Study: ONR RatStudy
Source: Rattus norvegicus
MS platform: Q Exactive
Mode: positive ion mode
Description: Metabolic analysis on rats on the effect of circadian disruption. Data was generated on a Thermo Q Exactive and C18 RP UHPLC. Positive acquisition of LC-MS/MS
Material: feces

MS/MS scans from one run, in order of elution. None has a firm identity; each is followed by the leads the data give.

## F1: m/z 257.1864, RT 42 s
70.065 109 C4H8N+
72.081 99 C4H10N+
84.081 83 C5H10N+
86.096 70 C5H12N+
105.070 23
112.051 122
114.103 124
116.070 48 C5H10NO2+
140.107 999 C8H14NO+
141.111 83
179.117 42 C10H15N2O+ (loss of C3H10O2)
225.124 24
234.952 83
257.185 296 C13H25N2O3+ precursor
Result: Ion C13H25N2O3+, likely [M+H]+ of C13H24N2O3; structure open.

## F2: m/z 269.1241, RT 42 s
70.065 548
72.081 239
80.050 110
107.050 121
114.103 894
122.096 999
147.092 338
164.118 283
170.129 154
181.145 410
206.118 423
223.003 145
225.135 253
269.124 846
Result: Neutral losses: CO2 to 225.135. Tentative formulas, best first: C11H17N4O4+ (77% of fragment height). The first would be C11H16N4O4 as [M+H]+. Under C11H17N4O4+: peaks explained: 225.135 C10H17N4O2+, 181.145 C9H17N4+, 170.129 C8H16N3O+, 164.118 C9H14N3+, 147.092 C9H11N2+, 122.096 C8H12N+, 114.103 C5H12N3+, 107.050 C7H7O+, 80.050 C5H6N+, 72.081 C4H10N+, 70.065 C4H8N+.

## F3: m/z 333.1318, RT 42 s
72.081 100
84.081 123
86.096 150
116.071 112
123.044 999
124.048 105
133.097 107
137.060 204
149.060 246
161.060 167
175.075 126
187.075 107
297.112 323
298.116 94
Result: Neutral losses: 2 H2O to 297.112, C6H10O4 to 187.075. By mass alone: 116.071 C5H10NO2+, 86.096 C5H12N+, 84.081 C5H10N+, 72.081 C4H10N+. Commonly read as 86.096 (leucine or isoleucine immonium), though other structures fit.

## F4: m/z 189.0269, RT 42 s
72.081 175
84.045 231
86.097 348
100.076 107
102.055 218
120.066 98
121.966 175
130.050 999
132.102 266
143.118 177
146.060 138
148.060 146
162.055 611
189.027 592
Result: The ion is C7H6N2NaO3+. This ion alone may not settle the call. Much of the strong signal is not assigned to this ion.

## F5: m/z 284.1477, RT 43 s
84.081 160 C5H10N+
105.070 453 C8H9+
122.096 110 C8H12N+
134.096 230 C9H12N+
142.123 242 C8H16NO+
152.071 107 C8H10NO2+
166.032 162
240.066 121
242.033 235
248.128 107 C14H18NO3+ (loss of 2 H2O)
249.088 190
260.044 190
266.138 999 C14H20NO4+ (loss of H2O)
267.142 184
Result: Ion C14H22NO5+, likely [M+H]+ of C14H21NO5; structure open. A better scan would help confirm this.
Ranked candidates for C14H21NO5 [M+H]+: 3,4,5,6-tetrahydroxy-2-(2-phenylethylamino)hexanal, O=CC(NCCc1ccccc1)C(O)C(O)C(O)CO: 12%; OCC1OC(O)(CNCCc2ccccc2)C(O)C1O (in silico): 4%; OC1COC(O)(CNCCc2ccccc2)C(O)C1O (in silico): 4%; OCC1(O)OC(CNCCc2ccccc2)C(O)C1O: 3%; other: 77%

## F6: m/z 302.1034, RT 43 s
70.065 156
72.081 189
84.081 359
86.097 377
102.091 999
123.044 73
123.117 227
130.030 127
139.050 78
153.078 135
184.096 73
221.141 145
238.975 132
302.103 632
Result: By mass alone: 139.050 C6H7N2O2+, 86.097 C5H12N+, 84.081 C5H10N+, 72.081 C4H10N+, 70.065 C4H8N+. Commonly read as 86.097 (leucine or isoleucine immonium), 84.081 (lysine or pipecolate immonium), 70.065 (proline immonium), though other structures fit. Tentative formulas, best first: C11H21NNaO5S+ (80% of fragment height).

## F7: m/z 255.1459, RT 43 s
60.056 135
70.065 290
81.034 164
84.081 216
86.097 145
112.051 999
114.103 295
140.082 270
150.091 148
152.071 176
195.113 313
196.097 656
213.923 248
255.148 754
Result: By mass alone: 86.097 C5H12N+, 84.081 C5H10N+, 70.065 C4H8N+. Commonly read as 84.081 (lysine or pipecolate immonium), 70.065 (proline immonium), though other structures fit. Tentative formulas, best first: C11H19N4O3+ (83% of fragment height).

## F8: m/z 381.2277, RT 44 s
81.070 200 C6H9+
105.070 410 C8H9+
122.096 360
145.101 194 C11H13+
249.163 253 C19H21+
281.191 200 C20H25O+
291.174 210 C21H23O+ (loss of H10O5)
309.184 999 C21H25O2+ (loss of H8O4)
310.188 205
327.195 869 C21H27O3+ (loss of 3 H2O)
328.198 243
345.207 362 C21H29O4+ (loss of 2 H2O)
363.217 398 C21H31O5+ (loss of H2O)
381.228 852 C21H33O6+ precursor
Result: Ion C21H33O6+, likely [M+H]+ of C21H32O6; structure open.

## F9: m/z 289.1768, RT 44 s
70.066 69 C4H8N+
72.081 102 C4H10N+
84.081 82 C5H10N+
86.097 168 C5H12N+
90.977 73
101.060 190 C5H9O2+
105.070 132 C8H9+
122.096 111 C8H12N+
131.082 133 C5H11N2O2+
138.055 70 C7H8NO2+
159.077 92 C6H11N2O3+
189.124 87 C8H17N2O3+
270.098 81
289.176 999 C13H25N2O5+ precursor
Result: Best ion formula, uncertain: C13H25N2O5+. A better scan would help confirm this.

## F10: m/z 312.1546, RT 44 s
70.066 51 C4H8N+
72.081 872 C4H10N+
84.081 73 C5H10N+
101.023 79 C4H5O3+
105.070 112 C8H9+
113.071 338 C5H9N2O+
118.086 51 C5H12NO2+
122.096 152 C8H12N+
154.086 99 C8H12NO2+
172.097 999 C8H14NO3+
173.101 86
200.092 300 C9H14NO4+
295.095 49
312.153 68 C14H22N3O5+ precursor
Result: Ion C14H22N3O5+, likely [M+H]+ of C14H21N3O5; structure open.

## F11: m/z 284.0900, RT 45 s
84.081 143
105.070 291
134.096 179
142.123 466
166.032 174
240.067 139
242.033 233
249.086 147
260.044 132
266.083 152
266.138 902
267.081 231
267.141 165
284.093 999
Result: By mass alone: 134.096 C9H12N+, 105.070 C8H9+, 84.081 C5H10N+. Commonly read as 84.081 (lysine or pipecolate immonium), though other structures fit.

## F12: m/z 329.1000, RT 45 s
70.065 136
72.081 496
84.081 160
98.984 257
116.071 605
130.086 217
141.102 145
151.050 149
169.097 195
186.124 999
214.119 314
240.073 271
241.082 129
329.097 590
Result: By mass alone: 116.071 C5H10NO2+, 84.081 C5H10N+, 72.081 C4H10N+, 70.065 C4H8N+. Commonly read as 84.081 (lysine or pipecolate immonium), though other structures fit.

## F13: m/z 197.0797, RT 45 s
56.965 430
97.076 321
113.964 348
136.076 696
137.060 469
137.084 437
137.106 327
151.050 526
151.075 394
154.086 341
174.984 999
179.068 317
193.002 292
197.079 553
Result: Neutral losses: H2O to 179.068, CH2O2 to 151.075.

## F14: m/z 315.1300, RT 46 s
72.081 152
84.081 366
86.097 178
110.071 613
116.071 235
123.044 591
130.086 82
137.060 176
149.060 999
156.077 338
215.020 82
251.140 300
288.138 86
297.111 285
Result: By mass alone: 116.071 C5H10NO2+, 86.097 C5H12N+, 84.081 C5H10N+, 72.081 C4H10N+. Commonly read as 86.097 (leucine or isoleucine immonium), 84.081 (lysine or pipecolate immonium), though other structures fit.

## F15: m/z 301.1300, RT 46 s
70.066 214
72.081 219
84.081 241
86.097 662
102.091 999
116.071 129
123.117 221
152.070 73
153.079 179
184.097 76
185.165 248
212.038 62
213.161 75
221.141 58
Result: By mass alone: 123.117 C9H15+, 116.071 C5H10NO2+, 86.097 C5H12N+, 84.081 C5H10N+, 72.081 C4H10N+, 70.066 C4H8N+. Commonly read as 86.097 (leucine or isoleucine immonium), 84.081 (lysine or pipecolate immonium), 70.066 (proline immonium), though other structures fit. Tentative formulas, best first: C15H17N4O3+ (87% of fragment height).

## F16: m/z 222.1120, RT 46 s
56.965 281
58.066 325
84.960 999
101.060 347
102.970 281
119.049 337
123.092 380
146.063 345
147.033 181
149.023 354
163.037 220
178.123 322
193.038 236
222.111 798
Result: The ion is C12H16NO3+. A better scan would help confirm this.

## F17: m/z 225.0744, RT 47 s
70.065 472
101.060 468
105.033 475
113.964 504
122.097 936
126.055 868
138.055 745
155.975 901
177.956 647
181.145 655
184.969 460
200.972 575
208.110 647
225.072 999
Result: By mass alone: 70.065 C4H8N+. Commonly read as 70.065 (proline immonium), though other structures fit.

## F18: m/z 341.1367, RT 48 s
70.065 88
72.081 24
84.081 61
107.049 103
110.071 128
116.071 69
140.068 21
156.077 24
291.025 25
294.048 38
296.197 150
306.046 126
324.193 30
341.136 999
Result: By mass alone: 116.071 C5H10NO2+, 84.081 C5H10N+, 72.081 C4H10N+, 70.065 C4H8N+. Commonly read as 84.081 (lysine or pipecolate immonium), 70.065 (proline immonium), though other structures fit.

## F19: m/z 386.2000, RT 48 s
70.065 503 C4H8N+
72.081 999 C4H10N+
84.081 199 C5H10N+
116.071 645 C5H10NO2+
140.068 228 C5H8N4O+•
145.060 78 C5H9N2O3+
175.119 73 C6H15N4O2+
185.092 88 C8H13N2O3+
244.129 776 C10H18N3O4+
271.140 263 C11H19N4O4+
272.124 254 C11H18N3O5+
272.172 292 C11H22N5O3+
289.148 120
386.204 619 C16H28N5O6+ precursor
Result: Best ion formula, uncertain: C16H28N5O6+.

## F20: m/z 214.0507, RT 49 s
69.070 429 C5H9+
70.065 905 C4H8N+
72.081 437 C4H10N+
81.070 440 C6H9+
86.097 585 C5H12N+
88.076 419 C4H10NO+
95.049 556 C6H7O+
113.964 999
123.044 471 C7H7O2+ (loss of H6NNaOS)
141.000 673 C6H5O2S+ (loss of CH8NNaO)
141.055 416 C7H9O3+ (loss of H4NNaS)
151.076 612
155.070 844
214.052 742 C7H13NNaO3S+ precursor
Result: Best ion formula, uncertain: C7H13NNaO3S+.
Ranked candidates for C7H13NO3S [M+Na]+: N-Acetyl-dl-penicillamine, CC(=O)NC(C(=O)O)C(C)(C)S: 46%; other: 54%

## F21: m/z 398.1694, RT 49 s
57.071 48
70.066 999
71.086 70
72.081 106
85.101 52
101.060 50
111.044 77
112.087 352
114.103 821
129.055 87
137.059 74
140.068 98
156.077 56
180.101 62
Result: By mass alone: 85.101 C6H13+, 72.081 C4H10N+, 71.086 C5H11+, 70.066 C4H8N+. Commonly read as 70.066 (proline immonium), though other structures fit.

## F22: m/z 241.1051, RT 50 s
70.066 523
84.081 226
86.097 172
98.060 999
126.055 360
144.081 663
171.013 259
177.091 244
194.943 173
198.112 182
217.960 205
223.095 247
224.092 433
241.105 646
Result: Neutral losses: H2O to 223.095. By mass alone: 144.081 C10H10N+, 86.097 C5H12N+, 84.081 C5H10N+, 70.066 C4H8N+. Commonly read as 86.097 (leucine or isoleucine immonium), 84.081 (lysine or pipecolate immonium), 70.066 (proline immonium), though other structures fit.

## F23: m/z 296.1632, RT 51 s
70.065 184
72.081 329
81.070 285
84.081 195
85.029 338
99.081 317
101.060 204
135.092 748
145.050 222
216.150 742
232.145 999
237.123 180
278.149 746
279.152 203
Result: By mass alone: 135.092 C8H11N2+, 85.029 C4H5O2+, 84.081 C5H10N+, 81.070 C6H9+, 72.081 C4H10N+, 70.065 C4H8N+. Commonly read as 84.081 (lysine or pipecolate immonium), 70.065 (proline immonium), though other structures fit.

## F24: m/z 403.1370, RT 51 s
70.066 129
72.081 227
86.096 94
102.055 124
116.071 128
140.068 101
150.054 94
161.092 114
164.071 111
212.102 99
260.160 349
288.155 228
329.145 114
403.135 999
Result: By mass alone: 161.092 C6H13N2O3+, 116.071 C5H10NO2+, 102.055 C4H8NO2+, 86.096 C5H12N+, 72.081 C4H10N+, 70.066 C4H8N+. Commonly read as 86.096 (leucine or isoleucine immonium), 70.066 (proline immonium), though other structures fit.

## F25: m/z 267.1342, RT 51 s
55.055 187 C4H7+
70.066 46 C4H8N+
72.081 43 C4H10N+
83.049 78 C5H7O+
84.081 68 C5H10N+
101.060 226 C5H9O2+
125.071 77 C6H9N2O+
136.076 62 C8H10NO+
167.082 894 C8H11N2O2+
168.085 83
186.044 42
227.025 41
245.034 53
267.134 999 C13H19N2O4+ precursor
Result: Best ion formula, uncertain: C13H19N2O4+.

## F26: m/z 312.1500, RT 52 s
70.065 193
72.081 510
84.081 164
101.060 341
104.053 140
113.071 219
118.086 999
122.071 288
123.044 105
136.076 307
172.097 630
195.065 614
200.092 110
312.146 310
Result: By mass alone: 113.071 C5H9N2O+, 84.081 C5H10N+, 72.081 C4H10N+, 70.065 C4H8N+. Commonly read as 84.081 (lysine or pipecolate immonium), 70.065 (proline immonium), though other structures fit.

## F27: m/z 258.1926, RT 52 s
70.065 120 C4H8N+
72.081 97 C4H10N+
84.081 138 C5H10N+
86.060 118 C4H8NO+
86.097 95 C5H12N+
116.071 80 C5H10NO2+
128.082 999 C5H10N3O+
129.085 62
130.086 94
154.123 458 C9H16NO+
199.144 258 C10H19N2O2+ (loss of CH5N3)
224.140 104
234.952 68
258.192 579 C11H24N5O2+ precursor
Result: Ion C11H24N5O2+, likely [M+H]+ of C11H23N5O2; structure open. Class: Carboxylic acids and derivatives.
Ranked candidates for C11H23N5O2 [M+H]+: CC(C)CC(NC(=O)CCCN=C(N)N)C(N)=O (in silico): 12%; CCC(C)C(NC(=O)CCCN=C(N)N)C(N)=O (in silico): 5%; other: 83%

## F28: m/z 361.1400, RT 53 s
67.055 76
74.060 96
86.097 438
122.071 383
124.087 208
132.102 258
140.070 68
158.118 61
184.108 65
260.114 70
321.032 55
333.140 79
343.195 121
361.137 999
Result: By mass alone: 158.118 C8H16NO2+, 86.097 C5H12N+, 74.060 C3H8NO+, 67.055 C5H7+. Commonly read as 86.097 (leucine or isoleucine immonium), though other structures fit.

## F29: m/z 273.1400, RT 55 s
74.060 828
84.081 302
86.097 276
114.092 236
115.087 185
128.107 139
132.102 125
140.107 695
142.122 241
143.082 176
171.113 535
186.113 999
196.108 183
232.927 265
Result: By mass alone: 86.097 C5H12N+, 84.081 C5H10N+, 74.060 C3H8NO+. Commonly read as 86.097 (leucine or isoleucine immonium), 84.081 (lysine or pipecolate immonium), though other structures fit.
